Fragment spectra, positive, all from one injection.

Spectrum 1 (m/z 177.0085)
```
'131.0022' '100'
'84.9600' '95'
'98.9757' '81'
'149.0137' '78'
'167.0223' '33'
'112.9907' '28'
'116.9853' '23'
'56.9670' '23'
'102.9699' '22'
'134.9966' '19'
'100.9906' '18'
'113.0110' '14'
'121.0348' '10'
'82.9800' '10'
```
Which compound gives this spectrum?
Likely calcium adduct ion: CaC4H9O5+. It comes off at 0.2 min.

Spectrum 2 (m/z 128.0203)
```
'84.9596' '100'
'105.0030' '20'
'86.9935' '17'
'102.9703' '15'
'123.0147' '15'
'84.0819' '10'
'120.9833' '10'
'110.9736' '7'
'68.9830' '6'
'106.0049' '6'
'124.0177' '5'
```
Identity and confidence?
Likely inorganic or metal-containing ion. A better scan would help confirm this. It comes off at 0.2 min.

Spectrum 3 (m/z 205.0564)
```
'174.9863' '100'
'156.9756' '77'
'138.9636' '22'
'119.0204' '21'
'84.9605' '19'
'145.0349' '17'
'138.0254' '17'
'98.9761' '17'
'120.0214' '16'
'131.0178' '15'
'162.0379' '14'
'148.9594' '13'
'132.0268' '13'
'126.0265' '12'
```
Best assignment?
Precursor loses C2H4O2 to 145.0349. No formula scored well. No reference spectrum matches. It comes off at 0.2 min.

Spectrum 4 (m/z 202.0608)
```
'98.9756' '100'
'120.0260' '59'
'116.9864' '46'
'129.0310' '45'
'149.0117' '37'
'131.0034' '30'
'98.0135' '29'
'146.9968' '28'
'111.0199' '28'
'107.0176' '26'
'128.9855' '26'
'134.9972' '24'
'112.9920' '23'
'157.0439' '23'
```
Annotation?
Likely calcium adduct ion: CaC4H15N2O3Na+. It comes off at 0.3 min.

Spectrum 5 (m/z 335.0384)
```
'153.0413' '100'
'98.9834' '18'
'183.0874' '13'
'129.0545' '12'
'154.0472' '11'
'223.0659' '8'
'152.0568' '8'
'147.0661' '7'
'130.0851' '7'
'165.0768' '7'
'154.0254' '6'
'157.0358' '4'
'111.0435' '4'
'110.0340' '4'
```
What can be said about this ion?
Likely magnesium adduct ion: MgC11H16O8Cl+. It comes off at 0.3 min.

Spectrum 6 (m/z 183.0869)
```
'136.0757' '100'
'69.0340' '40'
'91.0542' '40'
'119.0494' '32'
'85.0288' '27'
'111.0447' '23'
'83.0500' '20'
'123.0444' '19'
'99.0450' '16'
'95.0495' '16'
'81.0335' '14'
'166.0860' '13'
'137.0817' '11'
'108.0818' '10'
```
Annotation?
Ion formula C6H15O6+; adduct and structure open. Much of the strong signal is not assigned to this ion. It comes off at 0.3 min.

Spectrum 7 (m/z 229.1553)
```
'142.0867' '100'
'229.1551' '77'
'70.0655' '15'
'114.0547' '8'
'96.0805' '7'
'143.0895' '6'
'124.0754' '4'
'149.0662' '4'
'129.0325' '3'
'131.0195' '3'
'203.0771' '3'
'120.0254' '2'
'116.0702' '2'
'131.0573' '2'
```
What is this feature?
[M]+ of C11H21N2O3; best candidate, uncertain: Tmap, CC(C(=O)N1CCCC1C(=O)[O-])[N+](C)(C)C. It comes off at 0.4 min.
Ranked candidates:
  Tmap, CC(C(=O)N1CCCC1C(=O)[O-])[N+](C)(C)C as [M]+, p=0.67
  C[N+](C)(C)CCC(=O)N1CCCC1C(=O)O as [M]+ (in silico), p=0.03
  not listed, p=0.30
Peaks:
  m/z 70.0655 C4H8N+
  m/z 96.0805 C6H10N+
  m/z 114.0547 C5H8NO2+
  m/z 124.0754 C7H10NO+
  m/z 142.0867 C7H12NO2+
  m/z 229.1551 C11H21N2O3+ (precursor)

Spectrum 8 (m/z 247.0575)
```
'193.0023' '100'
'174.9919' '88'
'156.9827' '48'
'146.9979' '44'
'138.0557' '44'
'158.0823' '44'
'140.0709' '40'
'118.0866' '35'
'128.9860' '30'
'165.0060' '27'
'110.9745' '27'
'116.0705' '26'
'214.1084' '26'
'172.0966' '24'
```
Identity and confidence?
Low-mass fragments fit 118.0866 C5H12NO2+, 116.0705 C5H10NO2+. No formula scored well. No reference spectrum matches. It comes off at 0.4 min.

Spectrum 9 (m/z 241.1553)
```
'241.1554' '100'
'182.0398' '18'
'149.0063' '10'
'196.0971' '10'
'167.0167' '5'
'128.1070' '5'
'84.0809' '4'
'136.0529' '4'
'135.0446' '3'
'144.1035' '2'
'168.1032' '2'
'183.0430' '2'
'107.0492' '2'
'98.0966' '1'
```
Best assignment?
Ion formula C12H21N2O3+; adduct and structure open. A better scan would help confirm this. It comes off at 0.4 min.

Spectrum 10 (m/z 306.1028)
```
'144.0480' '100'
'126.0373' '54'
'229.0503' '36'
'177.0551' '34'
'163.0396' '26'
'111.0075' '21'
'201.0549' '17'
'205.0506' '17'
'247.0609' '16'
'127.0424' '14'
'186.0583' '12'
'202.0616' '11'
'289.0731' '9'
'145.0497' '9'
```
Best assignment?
Ion C12H20NO6S+, likely [M+H]+ of C12H19NO6S; structure open. A better scan would help confirm this. It comes off at 0.4 min.
Ranked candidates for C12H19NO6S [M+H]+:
  Cc1ncsc1CCOC1OC(CO)C(O)C(O)C1O (in silico), p=0.15
  not listed, p=0.85
Peaks:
  m/z 111.0075 C5H3O3+
  m/z 126.0373 C6H8NS+
  m/z 144.0480 C6H10NOS+
  m/z 163.0396 C9H7O3+
  m/z 177.0551 C10H9O3+
  m/z 186.0583 C8H12NO2S+
  m/z 201.0549 C12H9O3+
  m/z 202.0616 C12H10O3+•
  m/z 205.0506 C11H9O4+
  m/z 289.0731 C12H17O6S+

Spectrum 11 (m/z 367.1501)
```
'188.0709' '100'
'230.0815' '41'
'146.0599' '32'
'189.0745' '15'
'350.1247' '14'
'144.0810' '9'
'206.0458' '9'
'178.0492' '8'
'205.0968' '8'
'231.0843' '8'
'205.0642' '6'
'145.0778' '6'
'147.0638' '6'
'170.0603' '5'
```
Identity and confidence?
Tentatively 1-beta-D-Glucopyranosyl-L-tryptophan, NC(Cc1cn(C2OC(CO)C(O)C(O)C2O)c2ccccc12)C(=O)O or a related isomer (C17H22N2O7, [M+H]+). It comes off at 0.5 min.
Ranked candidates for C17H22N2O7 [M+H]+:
  Tryptophan 2-C-mannoside, NC(Cc1c(C2OC(CO)C(O)C(O)C2O)[nH]c2ccccc12)C(=O)O, p=0.29
  1-beta-D-Glucopyranosyl-L-tryptophan, NC(Cc1cn(C2OC(CO)C(O)C(O)C2O)c2ccccc12)C(=O)O, p=0.09
  NC(Cc1c[nH]c2ccccc12)C(=O)OC1C(O)OC(CO)C(O)C1O, p=0.04
  not listed, p=0.58
Peaks:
  m/z 144.0810 C10H10N+
  m/z 146.0599 C9H8NO+
  m/z 170.0603 C11H8NO+
  m/z 178.0492 C9H8NO3+
  m/z 188.0709 C11H10NO2+
  m/z 205.0642 C15H9O+
  m/z 205.0968 C11H13N2O2+
  m/z 206.0458 C10H8NO4+
  m/z 230.0815 C13H12NO3+
  m/z 350.1247 C17H20NO7+

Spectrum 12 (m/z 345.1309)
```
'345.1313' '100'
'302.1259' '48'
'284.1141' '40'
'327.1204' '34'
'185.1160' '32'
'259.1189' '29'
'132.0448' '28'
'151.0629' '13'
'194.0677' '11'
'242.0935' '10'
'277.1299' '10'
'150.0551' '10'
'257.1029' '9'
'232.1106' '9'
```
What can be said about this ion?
Precursor loses H2O to 327.1204, HNCO to 302.1259. No formula scored well. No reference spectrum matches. It comes off at 0.9 min.

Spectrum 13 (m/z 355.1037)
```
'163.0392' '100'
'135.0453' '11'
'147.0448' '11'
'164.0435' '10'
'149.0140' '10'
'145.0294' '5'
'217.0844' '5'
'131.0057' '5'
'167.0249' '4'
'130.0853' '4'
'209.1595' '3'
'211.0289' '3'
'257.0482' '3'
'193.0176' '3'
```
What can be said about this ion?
No formula scored well. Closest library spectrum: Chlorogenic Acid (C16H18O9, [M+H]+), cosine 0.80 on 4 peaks; too weak to name it. It comes off at 0.9 min.

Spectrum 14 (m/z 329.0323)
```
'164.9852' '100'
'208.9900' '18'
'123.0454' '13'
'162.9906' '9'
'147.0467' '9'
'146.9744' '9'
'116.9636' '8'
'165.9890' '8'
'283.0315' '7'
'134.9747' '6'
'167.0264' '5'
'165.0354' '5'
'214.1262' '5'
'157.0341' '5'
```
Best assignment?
Likely inorganic or metal-containing ion. It comes off at 0.9 min.

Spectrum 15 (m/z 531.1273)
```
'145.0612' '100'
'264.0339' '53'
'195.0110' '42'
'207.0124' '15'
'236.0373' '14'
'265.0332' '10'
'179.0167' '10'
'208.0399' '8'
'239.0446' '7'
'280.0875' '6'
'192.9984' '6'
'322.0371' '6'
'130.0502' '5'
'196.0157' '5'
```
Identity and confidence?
Low-mass fragments fit 130.0502 C5H8NO3+. Tentative formulas, best first: C16H29N4O12P2+ (score 0.18, explains 94%). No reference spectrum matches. It comes off at 1.2 min.

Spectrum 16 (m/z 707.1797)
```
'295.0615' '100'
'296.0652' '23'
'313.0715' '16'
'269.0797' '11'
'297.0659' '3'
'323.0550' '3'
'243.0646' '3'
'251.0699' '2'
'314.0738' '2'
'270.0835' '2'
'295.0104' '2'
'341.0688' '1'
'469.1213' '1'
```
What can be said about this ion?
[M+H]+ of C32H34O18; best candidate, uncertain: O=C(OC1CC(O)(C(=O)O)CC(O)C1O)C1=Cc2cc(O)c(O)cc2C(c2ccc(O)c(O)c2)C1C(=O)OC1CC(O)(C(=O)O)CC(O)C1O. It comes off at 1.4 min.
Ranked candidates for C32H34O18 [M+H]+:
  O=C(OC1CC(O)(C(=O)O)CC(O)C1O)C1=Cc2cc(O)c(O)cc2C(c2ccc(O)c(O)c2)C1C(=O)OC1CC(O)(C(=O)O)CC(O)C1O, p=0.51
  O=C(C=Cc1cc(O)c2c(c1)C(c1ccc(O)c(O)c1)C(C(=O)OC1CC(O)(C(=O)O)CC(O)C1O)O2)OC1CC(O)(C(=O)O)CC(O)C1O, p=0.04
  O=C(C=Cc1ccc(O)c2c1C(C(=O)OC1CC(O)(C(=O)O)CC(O)C1O)C(c1ccc(O)c(O)c1)O2)OC1CC(O)(C(=O)O)CC(O)C1O, p=0.04
  O=C(C=Cc1cc(O)c2c(c1)C(C(=O)OC1CC(O)(C(=O)O)CC(O)C1O)C(c1ccc(O)c(O)c1)O2)OC1CC(O)(C(=O)O)CC(O)C1O, p=0.03
  not listed, p=0.38
Peaks:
  m/z 269.0797 C16H13O4+
  m/z 295.0615 C17H11O5+
  m/z 313.0715 C17H13O6+

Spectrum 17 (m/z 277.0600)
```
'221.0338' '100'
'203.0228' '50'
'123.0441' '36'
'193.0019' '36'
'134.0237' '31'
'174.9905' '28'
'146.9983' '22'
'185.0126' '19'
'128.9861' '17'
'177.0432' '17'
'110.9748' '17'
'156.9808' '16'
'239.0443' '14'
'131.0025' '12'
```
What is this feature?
Likely metal adduct ion. It comes off at 1.5 min.

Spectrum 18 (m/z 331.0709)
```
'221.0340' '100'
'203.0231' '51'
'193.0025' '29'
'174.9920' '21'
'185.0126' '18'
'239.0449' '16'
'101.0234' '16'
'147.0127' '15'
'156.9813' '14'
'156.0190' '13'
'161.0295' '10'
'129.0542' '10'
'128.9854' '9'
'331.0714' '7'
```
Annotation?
Likely metal adduct ion. It comes off at 1.6 min.

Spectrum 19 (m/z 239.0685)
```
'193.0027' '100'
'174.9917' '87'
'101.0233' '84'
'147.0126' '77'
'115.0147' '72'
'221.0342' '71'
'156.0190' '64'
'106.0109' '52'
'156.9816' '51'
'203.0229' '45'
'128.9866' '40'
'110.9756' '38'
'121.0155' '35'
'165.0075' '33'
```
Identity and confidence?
Low-mass fragments fit 101.0233 C4H5O3+. No formula scored well. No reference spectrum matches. It comes off at 1.6 min.

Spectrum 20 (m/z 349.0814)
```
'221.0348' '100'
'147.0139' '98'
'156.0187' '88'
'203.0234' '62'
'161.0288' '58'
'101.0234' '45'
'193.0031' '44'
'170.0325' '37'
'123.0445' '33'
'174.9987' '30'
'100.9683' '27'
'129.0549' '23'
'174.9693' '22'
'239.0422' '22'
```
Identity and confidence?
Precursor loses C6H10O4 to 203.0234. Low-mass fragments fit 101.0234 C4H5O3+. Tentative formulas, best first: C11H17N4O7S+ (score 0.24, explains 92%). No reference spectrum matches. It comes off at 1.6 min.

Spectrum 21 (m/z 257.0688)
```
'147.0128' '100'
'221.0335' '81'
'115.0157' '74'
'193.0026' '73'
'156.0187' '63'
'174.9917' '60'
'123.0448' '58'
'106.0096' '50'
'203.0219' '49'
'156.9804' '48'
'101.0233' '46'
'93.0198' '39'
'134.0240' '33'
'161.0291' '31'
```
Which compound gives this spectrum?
Low-mass fragments fit 123.0448 C7H7O2+, 101.0233 C4H5O3+. No formula scored well. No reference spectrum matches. It comes off at 1.6 min.

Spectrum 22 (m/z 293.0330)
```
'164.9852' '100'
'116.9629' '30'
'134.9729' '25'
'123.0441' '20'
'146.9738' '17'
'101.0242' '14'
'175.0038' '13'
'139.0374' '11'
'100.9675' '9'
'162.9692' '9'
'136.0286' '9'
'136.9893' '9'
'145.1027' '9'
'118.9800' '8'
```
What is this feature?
Likely metal adduct ion. It comes off at 1.7 min.

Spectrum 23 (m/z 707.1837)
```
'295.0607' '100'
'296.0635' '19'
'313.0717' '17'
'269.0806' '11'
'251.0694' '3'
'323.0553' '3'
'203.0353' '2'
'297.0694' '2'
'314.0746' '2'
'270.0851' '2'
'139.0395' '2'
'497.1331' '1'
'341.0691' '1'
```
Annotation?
[M+H]+ of C32H34O18; best candidate, uncertain: O=C(OC1CC(O)(C(=O)O)CC(O)C1O)C1=Cc2cc(O)c(O)cc2C(c2ccc(O)c(O)c2)C1C(=O)OC1CC(O)(C(=O)O)CC(O)C1O. It comes off at 1.9 min.
Ranked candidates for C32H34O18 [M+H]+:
  O=C(OC1CC(O)(C(=O)O)CC(O)C1O)C1=Cc2cc(O)c(O)cc2C(c2ccc(O)c(O)c2)C1C(=O)OC1CC(O)(C(=O)O)CC(O)C1O, p=0.51
  O=C(C=Cc1cc(O)c2c(c1)C(c1ccc(O)c(O)c1)C(C(=O)OC1CC(O)(C(=O)O)CC(O)C1O)O2)OC1CC(O)(C(=O)O)CC(O)C1O, p=0.04
  O=C(C=Cc1ccc(O)c2c1C(C(=O)OC1CC(O)(C(=O)O)CC(O)C1O)C(c1ccc(O)c(O)c1)O2)OC1CC(O)(C(=O)O)CC(O)C1O, p=0.04
  O=C(C=Cc1cc(O)c2c(c1)C(C(=O)OC1CC(O)(C(=O)O)CC(O)C1O)C(c1ccc(O)c(O)c1)O2)OC1CC(O)(C(=O)O)CC(O)C1O, p=0.03
  not listed, p=0.38
Peaks:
  m/z 269.0806 C16H13O4+
  m/z 295.0607 C17H11O5+
  m/z 313.0717 C17H13O6+

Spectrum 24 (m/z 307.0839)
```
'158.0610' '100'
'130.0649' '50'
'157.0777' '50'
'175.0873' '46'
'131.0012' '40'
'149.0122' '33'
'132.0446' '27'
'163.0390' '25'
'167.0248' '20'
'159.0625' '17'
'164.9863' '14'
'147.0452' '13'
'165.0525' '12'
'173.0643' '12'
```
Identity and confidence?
Ion formula probably C15H15O7+. This spectrum alone may not be enough to confirm it. Much of the strong signal is not assigned to this ion. It comes off at 2.2 min.

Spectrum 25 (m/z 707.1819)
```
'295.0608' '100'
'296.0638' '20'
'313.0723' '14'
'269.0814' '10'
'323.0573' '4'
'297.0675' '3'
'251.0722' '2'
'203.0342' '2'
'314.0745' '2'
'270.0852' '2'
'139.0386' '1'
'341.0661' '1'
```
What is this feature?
[M+H]+ of C32H34O18; best candidate, uncertain: O=C(OC1CC(O)(C(=O)O)CC(O)C1O)C1=Cc2cc(O)c(O)cc2C(c2ccc(O)c(O)c2)C1C(=O)OC1CC(O)(C(=O)O)CC(O)C1O. It comes off at 2.3 min.
Ranked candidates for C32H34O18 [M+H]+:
  O=C(OC1CC(O)(C(=O)O)CC(O)C1O)C1=Cc2cc(O)c(O)cc2C(c2ccc(O)c(O)c2)C1C(=O)OC1CC(O)(C(=O)O)CC(O)C1O, p=0.51
  O=C(C=Cc1cc(O)c2c(c1)C(c1ccc(O)c(O)c1)C(C(=O)OC1CC(O)(C(=O)O)CC(O)C1O)O2)OC1CC(O)(C(=O)O)CC(O)C1O, p=0.04
  O=C(C=Cc1ccc(O)c2c1C(C(=O)OC1CC(O)(C(=O)O)CC(O)C1O)C(c1ccc(O)c(O)c1)O2)OC1CC(O)(C(=O)O)CC(O)C1O, p=0.04
  O=C(C=Cc1cc(O)c2c(c1)C(C(=O)OC1CC(O)(C(=O)O)CC(O)C1O)C(c1ccc(O)c(O)c1)O2)OC1CC(O)(C(=O)O)CC(O)C1O, p=0.03
  not listed, p=0.38
Peaks:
  m/z 269.0814 C16H13O4+
  m/z 295.0608 C17H11O5+
  m/z 313.0723 C17H13O6+

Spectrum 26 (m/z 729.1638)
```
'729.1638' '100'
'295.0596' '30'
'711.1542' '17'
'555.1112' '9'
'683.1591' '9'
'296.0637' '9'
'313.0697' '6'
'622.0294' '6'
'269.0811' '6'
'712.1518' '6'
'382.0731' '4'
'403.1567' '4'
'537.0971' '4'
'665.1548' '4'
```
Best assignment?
Ion formula probably C32H34NaO18+. A better scan would help confirm this. It comes off at 2.3 min.
Ranked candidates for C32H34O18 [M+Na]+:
  O=C(OC1CC(O)(C(=O)O)CC(O)C1O)C1=Cc2cc(O)c(O)cc2C(c2ccc(O)c(O)c2)C1C(=O)OC1CC(O)(C(=O)O)CC(O)C1O, p=0.07
  O=C(C=Cc1cc(O)c2c(c1)C(c1ccc(O)c(O)c1)C(C(=O)OC1CC(O)(C(=O)O)CC(O)C1O)O2)OC1CC(O)(C(=O)O)CC(O)C1O, p=0.04
  O=C(C=Cc1ccc(O)c2c1C(C(=O)OC1CC(O)(C(=O)O)CC(O)C1O)C(c1ccc(O)c(O)c1)O2)OC1CC(O)(C(=O)O)CC(O)C1O, p=0.04
  O=C(C=Cc1ccc(O)c(O)c1-c1c(C=CC(=O)OC2CC(O)(C(=O)O)CC(O)C2O)ccc(O)c1O)OC1CC(O)(C(=O)O)CC(O)C1O, p=0.03
  O=C(C=Cc1cc(O)c2c(c1)C(C(=O)OC1CC(O)(C(=O)O)CC(O)C1O)C(c1ccc(O)c(O)c1)O2)OC1CC(O)(C(=O)O)CC(O)C1O, p=0.03
  not listed, p=0.79
Peaks:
  m/z 269.0811 C16H13O4+
  m/z 683.1591 C31H32NaO16+
  m/z 711.1542 C32H32NaO17+

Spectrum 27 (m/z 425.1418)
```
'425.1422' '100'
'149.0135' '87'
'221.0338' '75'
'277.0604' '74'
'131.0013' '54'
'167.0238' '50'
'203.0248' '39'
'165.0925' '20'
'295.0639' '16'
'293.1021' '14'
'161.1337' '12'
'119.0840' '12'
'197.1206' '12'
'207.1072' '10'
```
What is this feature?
Low-mass fragments fit 165.0925 C10H13O2+, 161.1337 C12H17+. No formula scored well. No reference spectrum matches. It comes off at 2.4 min.

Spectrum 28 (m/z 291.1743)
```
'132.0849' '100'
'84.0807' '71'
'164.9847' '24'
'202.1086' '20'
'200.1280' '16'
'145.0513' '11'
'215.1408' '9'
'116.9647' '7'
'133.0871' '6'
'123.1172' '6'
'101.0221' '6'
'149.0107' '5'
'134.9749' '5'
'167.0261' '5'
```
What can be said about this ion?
Ion C13H27N2O3S+, likely [M+H]+ of C13H26N2O3S; structure open. A better scan would help confirm this. It comes off at 2.5 min.
Peaks:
  m/z 84.0807 C5H10N+
  m/z 116.9647 C3HO3S+
  m/z 123.1172 C9H15+
  m/z 132.0849 C6H14NS+
  m/z 200.1280 C10H18NO3+
  m/z 215.1408 C10H19N2O3+

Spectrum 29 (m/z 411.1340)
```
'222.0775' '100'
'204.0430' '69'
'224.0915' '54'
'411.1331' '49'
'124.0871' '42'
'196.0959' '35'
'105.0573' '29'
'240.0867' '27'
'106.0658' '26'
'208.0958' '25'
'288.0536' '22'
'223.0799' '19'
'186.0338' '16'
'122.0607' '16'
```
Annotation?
Ion C17H23N4O6S+, likely [M+H]+ of C17H22N4O6S; structure open. It comes off at 2.5 min.
Ranked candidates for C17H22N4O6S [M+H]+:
  Cc1cc(C)nc(NS(=O)(=O)c2ccc(NCC(=O)C(O)C(O)CO)cc2)n1 (in silico), p=0.11
  not listed, p=0.89
Peaks:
  m/z 105.0573 C7H7N+•
  m/z 106.0658 C7H8N+
  m/z 122.0607 C7H8NO+
  m/z 124.0871 C6H10N3+
  m/z 222.0775 C11H12NO4+
  m/z 224.0915 C11H14NO4+
  m/z 240.0867 C11H14NO5+
  m/z 288.0536 C11H14NO6S+
  m/z 411.1331 C17H23N4O6S+ (precursor)

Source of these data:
Sample origin: Malus domestica
Mass spectrometer: maXis
Material: apple cider
Extract: ethanol-water (9:1)
Strain: Fuji
Method: maXis Impact HD, C18, positive
